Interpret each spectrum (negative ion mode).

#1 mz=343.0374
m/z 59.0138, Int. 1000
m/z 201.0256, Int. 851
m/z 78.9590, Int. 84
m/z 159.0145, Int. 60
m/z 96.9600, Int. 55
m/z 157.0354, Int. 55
Small ions: 59.0138 C2H3O2-. Ranked ion formulas (unconfirmed): C10H16ClN2O7S- (81% of fragment height). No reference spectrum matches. Collision energy 27.5.

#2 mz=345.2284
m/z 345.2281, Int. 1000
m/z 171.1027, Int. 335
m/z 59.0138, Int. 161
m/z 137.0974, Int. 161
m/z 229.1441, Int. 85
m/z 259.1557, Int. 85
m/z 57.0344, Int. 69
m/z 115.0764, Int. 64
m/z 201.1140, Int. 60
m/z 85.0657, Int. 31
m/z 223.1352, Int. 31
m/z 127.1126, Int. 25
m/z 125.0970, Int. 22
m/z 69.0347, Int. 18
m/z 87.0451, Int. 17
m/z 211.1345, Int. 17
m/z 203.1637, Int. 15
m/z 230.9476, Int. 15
A weak lead: FA 18:1;O4, C18H34O6, [M-H]-. Collision energy 27.5.
Peak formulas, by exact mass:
345.2281 = precursor
259.1557 = C13H23O5- (loss of C5H10O)
229.1441 = C12H21O4- (loss of C6H12O2)
211.1345 = C12H19O3- (loss of C6H14O3)
171.1027 = C9H15O3- (loss of C9H18O3)
137.0974 = C9H13O-
127.1126 = C8H15O-
125.0970 = C8H13O-
115.0764 = C6H11O2-
87.0451 = C4H7O2-
85.0657 = C5H9O-
69.0347 = C4H5O-
59.0138 = C2H3O2-
57.0344 = C3H5O-

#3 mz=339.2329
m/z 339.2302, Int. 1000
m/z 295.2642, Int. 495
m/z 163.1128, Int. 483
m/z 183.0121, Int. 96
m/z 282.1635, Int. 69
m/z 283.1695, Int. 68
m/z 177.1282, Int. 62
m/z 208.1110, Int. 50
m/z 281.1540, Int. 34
Mass differences fit C4H8 to 283.1695. Small ions: 163.1128 C11H15O-. No confident formula. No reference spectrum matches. Collision energy 27.5.

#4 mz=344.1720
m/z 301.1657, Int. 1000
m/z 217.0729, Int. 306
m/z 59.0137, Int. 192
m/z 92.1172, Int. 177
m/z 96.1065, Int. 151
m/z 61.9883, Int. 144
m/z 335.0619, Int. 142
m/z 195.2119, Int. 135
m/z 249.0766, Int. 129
Mass differences fit HNCO to 301.1657. Ranked ion formulas (unconfirmed): C17H30NO2S2- (63% of fragment height). If C17H30NO2S2-: peaks explained: 301.1657 C16H29OS2-, 249.0766 C14H17S2-, 217.0729 C10H17OS2-, 195.2119 C14H27-, 59.0137 C2H3O2-. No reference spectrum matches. Collision energy 27.5.

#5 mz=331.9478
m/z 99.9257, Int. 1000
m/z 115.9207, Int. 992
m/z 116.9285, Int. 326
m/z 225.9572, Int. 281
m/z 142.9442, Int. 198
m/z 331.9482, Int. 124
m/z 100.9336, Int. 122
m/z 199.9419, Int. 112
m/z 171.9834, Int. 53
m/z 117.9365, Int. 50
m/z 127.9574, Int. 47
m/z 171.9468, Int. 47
Reads as inorganic or metal-containing ion. Collision energy 27.5.

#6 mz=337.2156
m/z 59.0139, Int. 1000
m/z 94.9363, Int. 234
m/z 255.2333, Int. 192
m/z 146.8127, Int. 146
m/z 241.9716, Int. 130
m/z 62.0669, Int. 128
Small ions: 59.0139 C2H3O2-. Ranked ion formulas (unconfirmed): C16H34O5P- (48% of fragment height). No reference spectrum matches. Collision energy 27.5.

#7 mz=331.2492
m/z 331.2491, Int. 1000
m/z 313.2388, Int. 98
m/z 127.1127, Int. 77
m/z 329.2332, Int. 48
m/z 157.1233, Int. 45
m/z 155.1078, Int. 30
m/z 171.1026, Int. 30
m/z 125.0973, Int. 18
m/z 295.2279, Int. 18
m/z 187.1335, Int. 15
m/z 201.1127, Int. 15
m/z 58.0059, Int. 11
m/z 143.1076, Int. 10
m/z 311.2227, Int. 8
Likely formula C18H36O5 ([M-H]-, ion C18H35O5-). Class: Fatty Acyls. Collision energy 27.5.
Candidates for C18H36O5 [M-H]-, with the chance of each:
30% Isophloionolic acid, O=C(O)CCCCCCCC(O)C(O)CCCCCCCCO
19% 9,10,11-trihydroxyoctadecanoic acid, CCCCCCCC(O)C(O)C(O)CCCCCCCC(=O)O
3% 9,10,13-trihydroxystearic acid, CCCCCC(O)CCC(O)C(O)CCCCCCCC(=O)O
48% none of these
Peak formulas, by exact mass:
331.2491 = precursor
313.2388 = C18H33O4- (loss of H2O)
295.2279 = C18H31O3- (loss of 2 H2O)
201.1127 = C10H17O4- (loss of C8H18O)
187.1335 = C10H19O3- (loss of C8H16O2)
171.1026 = C9H15O3- (loss of C9H20O2)
157.1233 = C9H17O2- (loss of C9H18O3)
155.1078 = C9H15O2- (loss of C9H20O3)
143.1076 = C8H15O2- (loss of C10H20O3)
127.1127 = C8H15O-
125.0973 = C8H13O-

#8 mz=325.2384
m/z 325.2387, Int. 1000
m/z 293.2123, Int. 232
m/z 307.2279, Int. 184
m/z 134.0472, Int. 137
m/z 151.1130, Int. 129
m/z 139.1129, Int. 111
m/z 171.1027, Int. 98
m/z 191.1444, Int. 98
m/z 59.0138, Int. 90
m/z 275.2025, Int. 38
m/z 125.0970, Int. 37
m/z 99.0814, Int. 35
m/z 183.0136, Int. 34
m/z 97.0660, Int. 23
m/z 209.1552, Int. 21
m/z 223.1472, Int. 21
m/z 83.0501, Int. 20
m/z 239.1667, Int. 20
Likely formula C19H34O4 ([M-H]-, ion C19H33O4-). Collision energy 27.5.
Peak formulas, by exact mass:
325.2387 = precursor
307.2279 = C19H31O3- (loss of H2O)
293.2123 = C18H29O3- (loss of CH4O)
209.1552 = C13H21O2- (loss of C6H12O2)
191.1444 = C13H19O- (loss of C6H14O3)
171.1027 = C9H15O3- (loss of C10H18O)
151.1130 = C10H15O- (loss of C9H18O3)
139.1129 = C9H15O- (loss of C10H18O3)
125.0970 = C8H13O-
99.0814 = C6H11O-
97.0660 = C6H9O-
83.0501 = C5H7O-
59.0138 = C2H3O2-

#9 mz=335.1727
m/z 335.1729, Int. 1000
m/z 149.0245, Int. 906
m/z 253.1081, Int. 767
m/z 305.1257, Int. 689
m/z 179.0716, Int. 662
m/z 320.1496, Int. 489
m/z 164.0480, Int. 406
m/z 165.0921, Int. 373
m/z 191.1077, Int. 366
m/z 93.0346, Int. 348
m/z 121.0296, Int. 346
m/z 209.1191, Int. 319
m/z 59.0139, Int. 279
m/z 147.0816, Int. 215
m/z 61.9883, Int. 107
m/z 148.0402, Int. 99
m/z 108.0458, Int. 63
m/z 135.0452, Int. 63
Small ions: 165.0921 C10H13O2-, 108.0458 C6H6NO-, 93.0346 C6H5O-, 59.0139 C2H3O2-. Often a marker: 93.0346 (phenolate); isomers are possible. No confident formula. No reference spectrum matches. Collision energy 27.5.

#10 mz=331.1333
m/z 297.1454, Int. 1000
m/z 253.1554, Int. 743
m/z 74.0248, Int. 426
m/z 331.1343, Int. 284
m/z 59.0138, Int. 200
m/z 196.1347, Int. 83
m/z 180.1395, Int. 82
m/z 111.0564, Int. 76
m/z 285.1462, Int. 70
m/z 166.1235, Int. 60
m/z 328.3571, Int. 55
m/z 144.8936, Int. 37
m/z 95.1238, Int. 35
Likely formula C14H24N2O5S ([M-H]-, ion C14H23N2O5S-). Class: Carboxylic acids and derivatives. Collision energy 27.5.
Peak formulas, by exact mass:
331.1343 = precursor
297.1454 = C14H21N2O5- (loss of H2S)
285.1462 = C13H21N2O5- (loss of CH2S)
253.1554 = C13H21N2O3- (loss of CH2O2S)
196.1347 = C11H18NO2- (loss of C3H5NO3S)
180.1395 = C11H18NO- (loss of C3H5NO4S)
166.1235 = C10H16NO- (loss of C4H7NO4S)
111.0564 = C5H7N2O-
74.0248 = C2H4NO2-
59.0138 = C2H3O2-

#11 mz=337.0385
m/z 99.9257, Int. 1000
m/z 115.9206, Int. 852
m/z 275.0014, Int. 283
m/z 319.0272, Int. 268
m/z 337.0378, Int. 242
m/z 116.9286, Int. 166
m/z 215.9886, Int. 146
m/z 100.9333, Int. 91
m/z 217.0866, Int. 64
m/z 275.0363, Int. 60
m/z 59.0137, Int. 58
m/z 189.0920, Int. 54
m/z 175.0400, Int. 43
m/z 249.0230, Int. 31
Mass differences fit H2O to 319.0272. Small ions: 59.0137 C2H3O2-. No confident formula. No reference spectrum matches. Collision energy 27.5.

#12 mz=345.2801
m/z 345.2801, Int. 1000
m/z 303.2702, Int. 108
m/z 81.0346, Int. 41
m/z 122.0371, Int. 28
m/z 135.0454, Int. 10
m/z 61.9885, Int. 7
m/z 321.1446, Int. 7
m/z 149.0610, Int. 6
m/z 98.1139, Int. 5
Composition C23H37O2-; not identified further. Collision energy 27.5.

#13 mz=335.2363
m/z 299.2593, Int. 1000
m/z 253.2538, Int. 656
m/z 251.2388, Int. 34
Likely formula C18H36O3 ([M+Cl]-, ion C18H36ClO3-). Class: Fatty Acyls. Collision energy 27.5.
Candidates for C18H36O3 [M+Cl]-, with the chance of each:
30% 2-hydroxyoctadecanoate, CCCCCCCCCCCCCCCCC(O)C(=O)O
5% 7-hydroxyoctadecanoic acid, CCCCCCCCCCCC(O)CCCCCC(=O)O
4% 8-hydroxyoctadecanoic acid, CCCCCCCCCCC(O)CCCCCCC(=O)O
4% 10(S)-Hydroxyoctadecanoic acid, CCCCCCCCC(O)CCCCCCCCC(=O)O
57% none of these
Peak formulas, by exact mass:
299.2593 = C18H35O3- (loss of HCl)
253.2538 = C17H33O- (loss of CH3ClO2)

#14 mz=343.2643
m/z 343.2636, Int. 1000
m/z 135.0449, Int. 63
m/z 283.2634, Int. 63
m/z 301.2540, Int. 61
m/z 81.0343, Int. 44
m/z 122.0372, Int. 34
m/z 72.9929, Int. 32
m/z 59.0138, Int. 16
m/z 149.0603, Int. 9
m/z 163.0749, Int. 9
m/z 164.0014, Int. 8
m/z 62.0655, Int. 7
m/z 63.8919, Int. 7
[M-H]- of C23H36O2; a weak lead is 5-((8Z,11Z)-heptadeca-8,11-dien-1-yl)resorcinol, CCCCCC=CCC=CCCCCCCCc1cc(O)cc(O)c1 or something close to it. Class: Phenols. Collision energy 27.5.
Candidates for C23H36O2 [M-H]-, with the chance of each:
65% 5-((8Z,11Z)-heptadeca-8,11-dien-1-yl)resorcinol, CCCCCC=CCC=CCCCCCCCc1cc(O)cc(O)c1
35% none of these
Peak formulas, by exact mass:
343.2636 = precursor
301.2540 = C21H33O- (loss of C2H2O)
149.0603 = C9H9O2- (loss of C14H26)
135.0449 = C8H7O2-
122.0372 = C7H6O2-•
81.0343 = C5H5O-
59.0138 = C2H3O2-

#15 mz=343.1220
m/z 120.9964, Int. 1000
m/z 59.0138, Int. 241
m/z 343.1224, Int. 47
Ranked ion formulas (unconfirmed): C16H23O6S- (94% of fragment height). Top candidate: [M-H]- of C16H24O6S. If C16H23O6S-: peaks explained: 120.9964 C3H5O3S-, 59.0138 C2H3O2-. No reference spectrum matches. Collision energy 27.5.

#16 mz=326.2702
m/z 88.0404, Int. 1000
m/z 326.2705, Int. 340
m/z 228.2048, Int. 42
[M-H]- of C19H37NO3; a weak lead is Ala-C16:0, CCCCCCCCCCCCCCCC(=O)NC(C)C(=O)O or something close to it. Class: Carboxylic acids and derivatives. Collision energy 27.5.
Candidates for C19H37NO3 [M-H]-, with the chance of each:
56% Ala-C16:0, CCCCCCCCCCCCCCCC(=O)NC(C)C(=O)O
11% 2-[hexadecanoyl(methyl)amino]acetic acid, CCCCCCCCCCCCCCCC(=O)N(C)CC(=O)O
33% none of these
Peak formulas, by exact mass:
326.2705 = precursor
88.0404 = C3H6NO2-

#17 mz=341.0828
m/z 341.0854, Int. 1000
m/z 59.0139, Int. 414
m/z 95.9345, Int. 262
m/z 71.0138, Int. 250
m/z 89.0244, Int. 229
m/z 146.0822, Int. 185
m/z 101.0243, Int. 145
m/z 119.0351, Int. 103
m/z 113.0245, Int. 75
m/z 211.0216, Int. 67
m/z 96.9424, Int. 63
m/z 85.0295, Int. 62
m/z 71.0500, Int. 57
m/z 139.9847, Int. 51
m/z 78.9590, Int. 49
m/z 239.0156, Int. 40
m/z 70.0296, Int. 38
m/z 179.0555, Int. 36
Small ions: 146.0822 C6H12NO3-, 119.0351 C4H7O4-, 113.0245 C5H5O3-, 101.0243 C4H5O3-, 89.0244 C3H5O3-, 85.0295 C4H5O2-, 71.0500 C4H7O-, 71.0138 C3H3O2-, 70.0296 C3H4NO-, 59.0139 C2H3O2-. Often a marker: 113.0245 (hexuronic acid or hexose fragment), 89.0244 (lactate); isomers are possible. No confident formula. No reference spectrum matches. Collision energy 27.5.

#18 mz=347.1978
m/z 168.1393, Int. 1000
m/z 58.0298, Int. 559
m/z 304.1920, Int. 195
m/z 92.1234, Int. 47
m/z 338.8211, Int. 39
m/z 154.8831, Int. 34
Ion formula probably C19H27N2O4-. Collision energy 27.5.
Candidates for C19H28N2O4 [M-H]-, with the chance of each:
15% COc1cc(CNC(=O)CCCCC=CC(C)C)ccc1OC(N)=O (in silico)
85% none of these
Peak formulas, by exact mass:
304.1920 = C18H26NO3- (loss of HNCO)
168.1393 = C10H18NO- (loss of C9H9NO3)
58.0298 = C2H4NO-

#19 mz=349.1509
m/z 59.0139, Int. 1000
Ion formula probably C15H25O9-. Collision energy 27.5.
Peak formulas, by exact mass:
59.0139 = C2H3O2-

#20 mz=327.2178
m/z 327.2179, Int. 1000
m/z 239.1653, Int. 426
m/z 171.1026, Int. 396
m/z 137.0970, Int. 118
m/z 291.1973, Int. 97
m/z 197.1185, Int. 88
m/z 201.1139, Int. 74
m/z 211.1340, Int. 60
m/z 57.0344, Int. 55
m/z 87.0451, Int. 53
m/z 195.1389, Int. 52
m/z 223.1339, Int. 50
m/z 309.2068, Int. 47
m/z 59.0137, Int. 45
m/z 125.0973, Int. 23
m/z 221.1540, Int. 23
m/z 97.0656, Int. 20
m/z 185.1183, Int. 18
Likely formula C18H32O5 ([M-H]-, ion C18H31O5-). Class: Fatty Acyls. Collision energy 27.5.
Peak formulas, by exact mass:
327.2179 = precursor
309.2068 = C18H29O4- (loss of H2O)
239.1653 = C14H23O3- (loss of C4H8O2)
223.1339 = C13H19O3- (loss of C5H12O2)
221.1540 = C14H21O2- (loss of C4H10O3)
211.1340 = C12H19O3- (loss of C6H12O2)
201.1139 = C10H17O4- (loss of C8H14O)
197.1185 = C11H17O3- (loss of C7H14O2)
195.1389 = C12H19O2- (loss of C6H12O3)
185.1183 = C10H17O3- (loss of C8H14O2)
171.1026 = C9H15O3- (loss of C9H16O2)
137.0970 = C9H13O- (loss of C9H18O4)
125.0973 = C8H13O-
97.0656 = C6H9O-
87.0451 = C4H7O2-
59.0137 = C2H3O2-
57.0344 = C3H5O-

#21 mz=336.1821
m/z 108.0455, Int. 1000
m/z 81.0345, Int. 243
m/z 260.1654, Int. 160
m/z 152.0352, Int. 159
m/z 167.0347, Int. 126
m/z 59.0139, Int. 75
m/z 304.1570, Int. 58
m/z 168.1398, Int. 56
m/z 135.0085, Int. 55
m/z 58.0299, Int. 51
Ranked ion formulas (unconfirmed): C18H26NO5- (81% of fragment height). Top candidate: [M-H]- of C18H27NO5. If C18H26NO5-: peaks explained: 260.1654 C16H22NO2-, 168.1398 C10H18NO-, 167.0347 C8H7O4-, 152.0352 C7H6NO3-, 108.0455 C6H6NO-, 81.0345 C5H5O-, 59.0139 C2H3O2-, 58.0299 C2H4NO-. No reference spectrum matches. Collision energy 27.5.

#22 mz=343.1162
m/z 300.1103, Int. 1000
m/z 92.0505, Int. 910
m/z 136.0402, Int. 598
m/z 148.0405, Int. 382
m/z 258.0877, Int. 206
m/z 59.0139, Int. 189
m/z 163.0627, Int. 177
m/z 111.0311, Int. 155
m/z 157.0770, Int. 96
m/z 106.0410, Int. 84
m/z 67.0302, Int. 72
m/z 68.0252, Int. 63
Tentatively Nc1nc2c(c(=O)[nH]1)N(C=O)C(CNc1ccc(C(=O)O)cc1)CN2 (C15H16N6O4, [M-H]-). Collision energy 27.5.
Candidates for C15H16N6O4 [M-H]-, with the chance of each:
52% Nc1nc2c(c(=O)[nH]1)N(C=O)C(CNc1ccc(C(=O)O)cc1)CN2
4% Nc1nc2c(c(=O)[nH]1)NC(CN(C=O)c1ccc(C(=O)O)cc1)CN2
44% none of these
Peak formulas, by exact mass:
300.1103 = C14H14N5O3- (loss of HNCO)
258.0877 = C13H12N3O3- (loss of C2H3N3O)
163.0627 = C7H7N4O- (loss of C8H8N2O3)
157.0770 = C10H9N2- (loss of C5H6N4O4)
148.0405 = C8H6NO2- (loss of C7H9N5O2)
136.0402 = C7H6NO2-
106.0410 = C5H4N3-
92.0505 = C6H6N-
67.0302 = C3H3N2-
59.0139 = C2H3O2-

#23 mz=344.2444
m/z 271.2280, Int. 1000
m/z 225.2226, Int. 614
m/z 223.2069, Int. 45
Ion formula probably C18H34NO5-. Collision energy 27.5.
Peak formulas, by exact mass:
271.2280 = C16H31O3- (loss of C2H3NO2)
225.2226 = C15H29O- (loss of C3H5NO4)
223.2069 = C15H27O- (loss of C3H7NO4)

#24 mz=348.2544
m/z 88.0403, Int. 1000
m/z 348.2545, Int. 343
A weak lead: FA 18:3 amide of alanine, C21H35NO3, [M-H]-. Collision energy 27.5.
Peak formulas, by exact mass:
348.2545 = precursor
88.0403 = C3H6NO2-

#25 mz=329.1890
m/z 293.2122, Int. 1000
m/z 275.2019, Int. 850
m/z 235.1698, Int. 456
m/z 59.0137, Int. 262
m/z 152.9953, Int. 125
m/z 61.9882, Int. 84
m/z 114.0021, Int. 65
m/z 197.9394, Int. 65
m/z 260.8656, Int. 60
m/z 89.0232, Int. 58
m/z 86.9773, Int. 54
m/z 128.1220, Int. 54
Likely formula C18H30O3 ([M+Cl]-, ion C18H30ClO3-). Collision energy 27.5.
Peak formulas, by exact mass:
293.2122 = C18H29O3- (loss of HCl)
275.2019 = C18H27O2- (loss of H3ClO)
235.1698 = C15H23O2- (loss of C3H7ClO)
59.0137 = C2H3O2-

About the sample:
Organism listed for the study: Triticum aestivum
Acquired on: Q Exactive
Study: Reference metabolome of Triticum aestivum, several tissues, redundant spectra removed
